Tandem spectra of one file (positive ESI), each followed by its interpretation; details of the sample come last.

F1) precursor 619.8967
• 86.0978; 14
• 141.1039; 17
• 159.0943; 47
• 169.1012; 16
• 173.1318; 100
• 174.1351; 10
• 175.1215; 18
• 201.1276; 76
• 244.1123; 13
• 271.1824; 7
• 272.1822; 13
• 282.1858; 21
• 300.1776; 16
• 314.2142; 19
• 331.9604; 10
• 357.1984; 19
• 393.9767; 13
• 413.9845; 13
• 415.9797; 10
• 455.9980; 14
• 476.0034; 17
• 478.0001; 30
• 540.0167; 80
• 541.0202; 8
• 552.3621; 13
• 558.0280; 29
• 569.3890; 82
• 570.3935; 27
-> Small ions: 173.1318 C13H17+, 169.1012 C13H13+. Retention 299 s.

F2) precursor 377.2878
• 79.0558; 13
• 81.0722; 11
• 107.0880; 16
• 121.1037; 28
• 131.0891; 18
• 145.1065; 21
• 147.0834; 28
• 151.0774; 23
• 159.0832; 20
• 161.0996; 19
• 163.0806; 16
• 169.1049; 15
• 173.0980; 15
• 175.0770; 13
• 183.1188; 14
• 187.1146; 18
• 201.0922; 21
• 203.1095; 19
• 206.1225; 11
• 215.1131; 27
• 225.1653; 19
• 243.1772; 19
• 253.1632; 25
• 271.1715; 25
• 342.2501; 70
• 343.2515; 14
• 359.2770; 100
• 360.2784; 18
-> Neutral losses: H2O to 359.2770, H2O + NH3 to 342.2501. Retention 304 s.

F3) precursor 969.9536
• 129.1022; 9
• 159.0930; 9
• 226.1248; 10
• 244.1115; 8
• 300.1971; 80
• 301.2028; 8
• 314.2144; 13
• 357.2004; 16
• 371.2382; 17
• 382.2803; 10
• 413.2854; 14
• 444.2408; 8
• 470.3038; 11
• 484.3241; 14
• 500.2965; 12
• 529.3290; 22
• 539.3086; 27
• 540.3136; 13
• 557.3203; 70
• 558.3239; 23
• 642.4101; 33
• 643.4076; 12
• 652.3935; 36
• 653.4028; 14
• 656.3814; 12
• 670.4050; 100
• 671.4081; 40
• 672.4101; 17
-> Small ions: 129.1022 C6H13N2O+. Retention 307 s.

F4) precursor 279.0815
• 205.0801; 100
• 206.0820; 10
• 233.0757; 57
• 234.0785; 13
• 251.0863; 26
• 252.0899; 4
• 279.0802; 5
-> Candidate ion formulas, none certain: C11H20O4PS+ (score 0.08, explains 68%). Neutral losses: CO to 251.0863, CH2O2 to 233.0757, C2H2O3 to 205.0801. Retention 308 s.

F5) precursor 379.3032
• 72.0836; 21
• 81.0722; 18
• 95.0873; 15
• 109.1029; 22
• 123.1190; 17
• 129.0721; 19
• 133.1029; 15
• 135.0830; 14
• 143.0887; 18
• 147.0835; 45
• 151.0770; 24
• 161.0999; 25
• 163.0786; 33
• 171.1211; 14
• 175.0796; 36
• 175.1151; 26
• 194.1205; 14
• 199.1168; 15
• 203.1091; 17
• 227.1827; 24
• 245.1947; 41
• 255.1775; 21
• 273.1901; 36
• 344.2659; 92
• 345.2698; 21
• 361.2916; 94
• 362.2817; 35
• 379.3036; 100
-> Neutral losses: H2O to 361.2916, H2O + NH3 to 344.2659. Retention 323 s.

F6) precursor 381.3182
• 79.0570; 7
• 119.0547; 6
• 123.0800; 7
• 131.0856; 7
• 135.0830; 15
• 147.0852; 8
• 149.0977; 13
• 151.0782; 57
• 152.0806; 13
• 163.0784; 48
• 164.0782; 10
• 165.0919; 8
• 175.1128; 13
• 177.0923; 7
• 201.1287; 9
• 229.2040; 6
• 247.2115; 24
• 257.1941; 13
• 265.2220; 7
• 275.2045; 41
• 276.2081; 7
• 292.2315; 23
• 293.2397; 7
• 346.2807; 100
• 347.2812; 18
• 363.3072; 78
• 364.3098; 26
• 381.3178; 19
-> Neutral losses: H2O to 363.3072, H2O + NH3 to 346.2807. Small ions: 131.0856 C10H11+. Retention 340 s.

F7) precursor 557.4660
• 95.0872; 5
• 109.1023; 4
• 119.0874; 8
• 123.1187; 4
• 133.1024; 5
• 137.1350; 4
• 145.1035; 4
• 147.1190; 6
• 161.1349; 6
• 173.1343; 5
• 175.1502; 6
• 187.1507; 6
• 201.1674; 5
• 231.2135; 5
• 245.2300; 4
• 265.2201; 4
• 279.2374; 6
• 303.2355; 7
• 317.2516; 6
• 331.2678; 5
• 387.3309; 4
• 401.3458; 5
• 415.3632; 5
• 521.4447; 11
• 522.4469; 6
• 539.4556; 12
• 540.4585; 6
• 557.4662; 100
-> Neutral losses: H2O to 539.4556, 2 H2O to 521.4447. Retention 426 s.

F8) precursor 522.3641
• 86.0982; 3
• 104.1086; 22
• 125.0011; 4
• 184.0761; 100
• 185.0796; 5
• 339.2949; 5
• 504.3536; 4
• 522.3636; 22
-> Not annotated. Retention 432 s.

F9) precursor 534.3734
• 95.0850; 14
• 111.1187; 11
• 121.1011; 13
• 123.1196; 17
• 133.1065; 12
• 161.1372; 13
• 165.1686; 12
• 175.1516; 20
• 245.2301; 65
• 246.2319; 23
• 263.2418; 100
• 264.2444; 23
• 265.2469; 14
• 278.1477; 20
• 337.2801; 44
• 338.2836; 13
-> Small ions: 121.1011 C9H13+, 95.0850 C7H11+. Retention 434 s.

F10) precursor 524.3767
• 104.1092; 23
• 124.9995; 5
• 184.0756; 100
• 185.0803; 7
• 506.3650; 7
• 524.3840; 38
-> Candidate ion formulas, none certain: C30H54NO4S+ (score 0.51, explains 69%). The first would be C30H53NO4S as [M+H]+. Under C30H54NO4S+: fragments: 506.3650 C30H52NO3S+, 184.0756 C12H10NO+. Retention 459 s.

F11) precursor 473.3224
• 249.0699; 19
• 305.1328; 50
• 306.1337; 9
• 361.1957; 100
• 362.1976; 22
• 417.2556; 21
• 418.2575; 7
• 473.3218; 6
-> Candidate ion formulas, none certain: C24H45N2O7+ (score 0.22, explains 52%). Retention 587 s.

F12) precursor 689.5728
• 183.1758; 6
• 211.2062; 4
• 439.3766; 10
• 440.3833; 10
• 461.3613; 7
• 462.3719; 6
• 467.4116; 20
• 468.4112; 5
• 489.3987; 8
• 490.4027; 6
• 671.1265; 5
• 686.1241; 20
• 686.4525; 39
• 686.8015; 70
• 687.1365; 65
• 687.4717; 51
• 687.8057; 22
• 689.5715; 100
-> Tentative composition C41H78NaO6+. Some main peaks are unassigned, so the spectrum may be mixed. Retention 720 s.

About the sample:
Source given for the study: food metagenome
Acquired on: maXis
Preparation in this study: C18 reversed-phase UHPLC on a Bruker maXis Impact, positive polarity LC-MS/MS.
Run details: method: maXis Impact C18 RP-UHPLC positive mode; material: seitan; setting: food
Title: GFOP CMI workshop test data
